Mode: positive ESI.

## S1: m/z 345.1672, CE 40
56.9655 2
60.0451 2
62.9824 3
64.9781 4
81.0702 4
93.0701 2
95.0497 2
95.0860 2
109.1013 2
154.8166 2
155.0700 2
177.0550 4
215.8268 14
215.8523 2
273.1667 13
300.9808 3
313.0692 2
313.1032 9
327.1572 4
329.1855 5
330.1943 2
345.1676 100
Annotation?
Ion formula probably C18H26NaO5+. This scan alone may not settle the call. The spectrum may be mixed. RT 360 s.

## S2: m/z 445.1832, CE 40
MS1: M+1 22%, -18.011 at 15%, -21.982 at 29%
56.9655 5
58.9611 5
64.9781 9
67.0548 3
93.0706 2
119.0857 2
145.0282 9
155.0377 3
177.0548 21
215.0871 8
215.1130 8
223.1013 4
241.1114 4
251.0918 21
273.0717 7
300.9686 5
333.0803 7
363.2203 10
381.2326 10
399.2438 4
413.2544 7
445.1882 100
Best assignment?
Fragments with one fitting formula: 119.0857 C9H11+, 93.0706 C7H9+, 67.0548 C5H7+. Formula: undetermined. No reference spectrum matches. RT 361 s.

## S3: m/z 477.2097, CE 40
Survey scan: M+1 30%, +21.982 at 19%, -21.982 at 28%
53.0215 5
53.0240 3
58.9612 10
64.9781 16
90.9770 2
109.1010 3
117.0335 3 C8H5O+
145.0284 16 C9H5O2+
147.8485 2
177.0547 30 C10H9O3+
251.0917 35 C13H15O5+
251.1223 4
273.0739 12 C13H14NaO5+
300.9409 4
300.9825 7
322.7042 2
372.7193 2
431.2280 3
445.1824 74 C22H30NaO8+ (loss of CH4O)
446.1856 6
447.1585 2
477.2102 100 C23H34NaO9+ precursor
Identity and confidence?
Ion C23H34NaO9+, likely [M+Na]+ of C23H34O9; structure open. RT 361 s.

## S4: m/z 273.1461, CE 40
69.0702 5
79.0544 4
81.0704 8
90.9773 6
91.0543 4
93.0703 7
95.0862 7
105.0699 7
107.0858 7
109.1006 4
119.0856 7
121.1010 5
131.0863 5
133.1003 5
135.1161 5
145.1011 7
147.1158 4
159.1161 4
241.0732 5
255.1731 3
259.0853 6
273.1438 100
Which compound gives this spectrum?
Fragments with one fitting formula: 145.1011 C11H13+, 131.0863 C10H11+, 121.1010 C9H13+, 119.0856 C9H11+, 107.0858 C8H11+, 105.0699 C8H9+, 95.0862 C7H11+, 93.0703 C7H9+, 91.0543 C7H7+, 81.0704 C6H9+, 79.0544 C6H7+, 69.0702 C5H9+. Formula: undetermined. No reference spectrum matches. The spectrum may be mixed. RT 361 s.

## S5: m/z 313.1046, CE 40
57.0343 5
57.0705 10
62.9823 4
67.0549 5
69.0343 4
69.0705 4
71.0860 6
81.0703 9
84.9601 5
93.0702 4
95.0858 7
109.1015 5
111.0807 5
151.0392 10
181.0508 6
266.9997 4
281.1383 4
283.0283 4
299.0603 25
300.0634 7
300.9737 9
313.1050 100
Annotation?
Fragments with one fitting formula: 111.0807 C7H11O+, 109.1015 C8H13+, 95.0858 C7H11+, 93.0702 C7H9+, 81.0703 C6H9+, 71.0860 C5H11+, 69.0705 C5H9+, 69.0343 C4H5O+, 67.0549 C5H7+, 57.0705 C4H9+, 57.0343 C3H5O+. Formula: undetermined. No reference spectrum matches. The spectrum may be mixed. RT 360 s.

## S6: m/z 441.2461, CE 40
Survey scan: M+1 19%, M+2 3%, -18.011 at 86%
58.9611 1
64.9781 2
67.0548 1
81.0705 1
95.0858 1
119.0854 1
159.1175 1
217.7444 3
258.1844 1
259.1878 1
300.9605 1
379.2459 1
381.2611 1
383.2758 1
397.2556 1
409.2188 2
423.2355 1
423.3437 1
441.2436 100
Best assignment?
Neutral losses: H2O to 423.2355. Fragments with one fitting formula: 159.1175 C12H15+, 119.0854 C9H11+, 95.0858 C7H11+, 81.0705 C6H9+, 67.0548 C5H7+. Formula: undetermined. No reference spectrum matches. RT 361 s.

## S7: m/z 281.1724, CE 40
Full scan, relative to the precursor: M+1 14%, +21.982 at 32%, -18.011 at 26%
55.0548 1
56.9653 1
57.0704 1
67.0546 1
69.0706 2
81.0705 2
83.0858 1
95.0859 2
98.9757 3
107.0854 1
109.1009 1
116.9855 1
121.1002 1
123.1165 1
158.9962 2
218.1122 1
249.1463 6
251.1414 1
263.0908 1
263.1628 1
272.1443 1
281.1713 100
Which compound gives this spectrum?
Neutral losses: H2O to 263.1628, CH4O to 249.1463. Fragments with one fitting formula: 123.1165 C9H15+, 109.1009 C8H13+, 95.0859 C7H11+, 83.0858 C6H11+, 81.0705 C6H9+, 69.0706 C5H9+, 67.0546 C5H7+, 57.0704 C4H9+, 55.0548 C4H7+. Formula: undetermined. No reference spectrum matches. RT 362 s.

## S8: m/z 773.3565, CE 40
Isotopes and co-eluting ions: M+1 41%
76.8922 3
78.9279 2
109.0651 3 C7H9O+
111.0807 2 C7H11O+
185.0427 8 C6H10NaO5+
227.0538 3 C8H12NaO6+
245.0631 9 C8H14NaO7+
289.0532 13 C9H14NaO9+
300.9753 5
345.2393 9 C20H34NaO3+
363.2500 7 C20H36NaO4+
445.2946 21
463.3011 2
489.2830 3 C26H42NaO7+
507.2930 36 C26H44NaO8+
525.2997 11
530.6061 2
567.3141 4 C28H48NaO10+
671.3249 3 C31H52NaO14+ (loss of C4H6O3)
729.3648 21
755.3483 8 C35H56NaO16+ (loss of H2O)
773.3555 100 C35H58NaO17+ precursor
Annotation?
Ion C35H58NaO17+, likely [M+Na]+ of C35H58O17; structure open. RT 362 s.

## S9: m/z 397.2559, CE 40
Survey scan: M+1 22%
309.2033 1 C16H30NaO4+ (loss of C4H8O2)
337.2342 1 C18H34NaO4+ (loss of C2H4O2)
379.2444 2
397.2557 100 C20H38NaO6+ precursor
What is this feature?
Ion C20H38NaO6+, likely [M+Na]+ of C20H38O6; structure open. RT 359 s.

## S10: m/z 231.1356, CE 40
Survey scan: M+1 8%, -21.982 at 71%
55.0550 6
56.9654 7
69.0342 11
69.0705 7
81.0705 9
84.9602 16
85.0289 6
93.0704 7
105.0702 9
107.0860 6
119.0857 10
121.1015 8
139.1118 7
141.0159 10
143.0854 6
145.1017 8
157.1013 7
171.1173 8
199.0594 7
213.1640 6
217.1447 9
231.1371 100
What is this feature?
Fragments with one fitting formula: 157.1013 C12H13+, 121.1015 C9H13+, 119.0857 C9H11+, 107.0860 C8H11+, 105.0702 C8H9+, 93.0704 C7H9+, 85.0289 C4H5O2+, 81.0705 C6H9+, 69.0705 C5H9+, 69.0342 C4H5O+, 55.0550 C4H7+. Formula: undetermined. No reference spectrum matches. RT 361 s.

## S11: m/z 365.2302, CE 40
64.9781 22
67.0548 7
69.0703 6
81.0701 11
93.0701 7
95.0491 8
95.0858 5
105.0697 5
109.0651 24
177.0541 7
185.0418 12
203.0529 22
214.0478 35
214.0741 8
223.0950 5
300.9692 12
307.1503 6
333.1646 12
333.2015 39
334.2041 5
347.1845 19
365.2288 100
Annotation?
Ion formula probably C19H34NaO5+. May be an in-source fragment. The spectrum may be mixed. RT 360 s.

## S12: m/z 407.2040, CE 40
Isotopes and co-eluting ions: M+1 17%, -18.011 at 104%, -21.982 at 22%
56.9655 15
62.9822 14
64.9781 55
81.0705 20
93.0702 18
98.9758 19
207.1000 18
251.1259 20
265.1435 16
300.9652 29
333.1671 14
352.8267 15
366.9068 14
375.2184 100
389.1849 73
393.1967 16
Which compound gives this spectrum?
Fragments with one fitting formula: 93.0702 C7H9+, 81.0705 C6H9+. Formula: undetermined. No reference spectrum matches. RT 359 s.

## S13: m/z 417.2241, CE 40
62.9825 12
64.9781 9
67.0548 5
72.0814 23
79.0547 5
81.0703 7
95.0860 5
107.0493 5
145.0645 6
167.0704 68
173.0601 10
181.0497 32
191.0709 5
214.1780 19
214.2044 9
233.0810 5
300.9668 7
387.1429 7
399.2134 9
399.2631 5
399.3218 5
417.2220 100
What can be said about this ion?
Fragments with one fitting formula: 95.0860 C7H11+, 81.0703 C6H9+, 79.0547 C6H7+, 72.0814 C4H10N+, 67.0548 C5H7+. Formula: undetermined. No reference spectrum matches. The spectrum may be mixed. RT 361 s.

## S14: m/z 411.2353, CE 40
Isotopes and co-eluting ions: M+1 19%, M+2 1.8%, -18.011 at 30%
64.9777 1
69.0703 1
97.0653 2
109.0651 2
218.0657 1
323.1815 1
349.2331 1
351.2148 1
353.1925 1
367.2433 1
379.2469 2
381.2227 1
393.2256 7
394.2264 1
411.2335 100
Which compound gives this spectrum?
Neutral losses: H2O to 393.2256, C2H4O2 to 351.2148. Fragments with one fitting formula: 109.0651 C7H9O+, 97.0653 C6H9O+, 69.0703 C5H9+. Candidate ion formulas, none certain: C17H35N2O9+ (81% of fragment height). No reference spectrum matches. RT 361 s.

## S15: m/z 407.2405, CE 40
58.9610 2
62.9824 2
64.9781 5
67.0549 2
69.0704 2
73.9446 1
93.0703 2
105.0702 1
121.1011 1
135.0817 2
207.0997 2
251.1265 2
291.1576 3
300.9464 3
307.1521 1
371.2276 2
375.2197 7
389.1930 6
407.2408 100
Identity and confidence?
Ion formula probably C21H36NaO6+. This ion alone may not settle the call. The spectrum may be mixed. RT 360 s.

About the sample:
Organism or sample type: Triticum aestivum
Mass spectrometer: Thermo Q Exactive HF-X Orbitrap
This injection: method: positive polarity, C18; extract: 80% methanol; strain: Zhengmai 7698; material: grain; cultivar: ZM7698; chromatography: Reversed phase; Thermo Hypersil GOLD C18 (100 x 2.1mm, 1.9um)
Dataset: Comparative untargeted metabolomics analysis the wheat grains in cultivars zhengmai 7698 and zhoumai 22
